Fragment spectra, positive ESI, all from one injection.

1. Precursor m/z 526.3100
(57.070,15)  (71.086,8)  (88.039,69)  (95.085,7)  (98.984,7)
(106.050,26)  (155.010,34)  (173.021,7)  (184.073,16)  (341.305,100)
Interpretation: By mass alone: 106.050 C3H8NO3+, 95.085 C7H11+, 88.039 C3H6NO2+, 71.086 C5H11+, 57.070 C4H9+. Formula: undetermined. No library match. Retention 406 s.

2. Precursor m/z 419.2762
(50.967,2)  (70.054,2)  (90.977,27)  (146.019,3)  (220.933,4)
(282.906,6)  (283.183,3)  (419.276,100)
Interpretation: The ion is C23H40NaO5+. Another ion of the same compound would help confirm this. Retention 408 s.

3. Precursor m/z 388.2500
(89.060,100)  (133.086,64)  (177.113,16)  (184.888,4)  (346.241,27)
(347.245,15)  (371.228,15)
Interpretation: By mass alone: 133.086 C6H13O3+, 89.060 C4H9O2+. Possible markers: 133.086 (polyethylene glycol unit), 89.060 (polyethylene glycol unit). Tentative formulas, best first: C20H38NO4S+ (65% of fragment height). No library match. Retention 410 s.

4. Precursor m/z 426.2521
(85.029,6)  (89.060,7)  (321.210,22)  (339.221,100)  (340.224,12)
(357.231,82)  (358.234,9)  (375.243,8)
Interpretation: By mass alone: 89.060 C4H9O2+, 85.029 C4H5O2+. Formula: undetermined. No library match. Retention 412 s.

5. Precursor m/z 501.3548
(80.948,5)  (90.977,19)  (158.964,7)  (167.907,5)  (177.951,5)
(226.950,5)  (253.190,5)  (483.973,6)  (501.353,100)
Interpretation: The ion is C29H50NaO5+. Another ion of the same compound would help confirm this. Retention 419 s.

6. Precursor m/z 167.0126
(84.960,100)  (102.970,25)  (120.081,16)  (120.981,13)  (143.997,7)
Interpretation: Likely calcium adduct ion: CaC5H7N2O2+. Retention 431 s.

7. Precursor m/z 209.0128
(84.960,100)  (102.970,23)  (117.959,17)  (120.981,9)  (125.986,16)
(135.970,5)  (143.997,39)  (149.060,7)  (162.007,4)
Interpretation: Reads as inorganic or metal-containing ion. Retention 435 s.

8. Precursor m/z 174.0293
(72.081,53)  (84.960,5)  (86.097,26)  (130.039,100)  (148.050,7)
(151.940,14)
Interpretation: Losses from the precursor: CO2 to 130.039. By mass alone: 130.039 C7H4N3+. Formula: undetermined. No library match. Retention 443 s.

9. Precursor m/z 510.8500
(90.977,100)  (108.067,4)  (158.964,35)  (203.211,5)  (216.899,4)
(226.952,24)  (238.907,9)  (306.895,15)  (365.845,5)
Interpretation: Reads as inorganic or metal-containing ion. Retention 446 s.

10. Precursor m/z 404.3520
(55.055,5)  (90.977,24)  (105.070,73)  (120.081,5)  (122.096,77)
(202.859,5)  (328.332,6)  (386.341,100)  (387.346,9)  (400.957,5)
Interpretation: [M+H]+ of C26H45NO2; a weak lead is 10-hydroxy-N-(2-phenylethyl)octadecanamide, CCCCCCCCC(O)CCCCCCCCC(=O)NCCc1ccccc1 or something close to it. Retention 451 s.
Fragment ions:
  55.055 C4H7+
  105.070 C8H9+
  120.081 C8H10N+
  122.096 C8H12N+
  386.341 C26H44NO+ loss of H2O
Ranked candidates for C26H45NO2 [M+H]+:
  CCCCCCC(O)CCCCCCCCCCC(=O)NCCc1ccccc1 (in silico) 7%
  CCCCCCCCCC(O)CCCCCCCC(=O)NCCc1ccccc1 (in silico) 5%
  10-hydroxy-N-(2-phenylethyl)octadecanamide, CCCCCCCCC(O)CCCCCCCCC(=O)NCCc1ccccc1 4%
  other 84%

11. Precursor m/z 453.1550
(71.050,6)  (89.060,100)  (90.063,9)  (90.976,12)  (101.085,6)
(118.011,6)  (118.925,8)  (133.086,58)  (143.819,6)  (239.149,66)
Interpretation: Tentative formulas, best first: C25H25O8+ (57% of fragment height). The first would be C25H24O8 as [M+H]+. If C25H25O8+: main product ions: 133.086 C6H13O3+, 89.060 C4H9O2+, 71.050 C4H7O+. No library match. Retention 455 s.

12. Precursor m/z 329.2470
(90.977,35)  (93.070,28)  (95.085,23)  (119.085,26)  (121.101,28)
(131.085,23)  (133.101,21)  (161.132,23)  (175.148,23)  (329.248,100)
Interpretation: The ion is C22H33O2+. Retention 455 s.
Fragment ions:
  93.070 C7H9+
  95.085 C7H11+
  119.085 C9H11+
  121.101 C9H13+
  131.085 C10H11+ loss of C12H22O2
  133.101 C10H13+ loss of C12H20O2
  161.132 C12H17+ loss of C10H16O2
  175.148 C13H19+ loss of C9H14O2
  329.248 precursor

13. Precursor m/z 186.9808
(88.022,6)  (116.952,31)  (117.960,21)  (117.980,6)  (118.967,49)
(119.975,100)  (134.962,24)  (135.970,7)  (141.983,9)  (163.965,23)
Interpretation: Reads as inorganic or metal-containing ion. Retention 457 s.

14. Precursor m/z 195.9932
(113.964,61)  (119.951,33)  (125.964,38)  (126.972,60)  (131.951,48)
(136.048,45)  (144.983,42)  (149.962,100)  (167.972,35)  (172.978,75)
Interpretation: Reads as inorganic or metal-containing ion. Retention 457 s.

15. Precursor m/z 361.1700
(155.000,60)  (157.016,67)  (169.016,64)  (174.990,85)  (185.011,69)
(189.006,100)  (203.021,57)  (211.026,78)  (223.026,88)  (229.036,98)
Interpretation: Likely nickel adduct ion: NiC17H35O2S+. Retention 460 s.

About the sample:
Organism: Homo sapiens
Instrument: Q Exactive
Preparation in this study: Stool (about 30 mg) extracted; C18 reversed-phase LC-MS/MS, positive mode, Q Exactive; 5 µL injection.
Sample: clinical group: inflammatory bowel disease; material: feces; method: C18 reversed-phase, positive mode, Q Exactive
Title: SEED - Hyperbaric
